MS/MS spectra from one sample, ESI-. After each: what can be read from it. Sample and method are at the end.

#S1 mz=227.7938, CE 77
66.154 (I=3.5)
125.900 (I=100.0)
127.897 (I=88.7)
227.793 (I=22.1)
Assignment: Reads as inorganic or metal-containing ion. A better scan would help confirm this. (p = 0.78). It comes off at 8.5 min.

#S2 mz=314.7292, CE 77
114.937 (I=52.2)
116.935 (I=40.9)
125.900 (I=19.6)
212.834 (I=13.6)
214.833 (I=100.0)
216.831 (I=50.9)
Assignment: Reads as inorganic or metal-containing ion. (p = 0.80). It comes off at 8.5 min.

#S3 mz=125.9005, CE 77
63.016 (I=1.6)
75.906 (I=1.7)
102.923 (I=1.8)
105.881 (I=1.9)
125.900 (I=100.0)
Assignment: Reads as inorganic or metal-containing ion. (p = 0.65). It comes off at 8.5 min.

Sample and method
Mass spectrometer: Thermo Orbitrap Exploris 240
Sample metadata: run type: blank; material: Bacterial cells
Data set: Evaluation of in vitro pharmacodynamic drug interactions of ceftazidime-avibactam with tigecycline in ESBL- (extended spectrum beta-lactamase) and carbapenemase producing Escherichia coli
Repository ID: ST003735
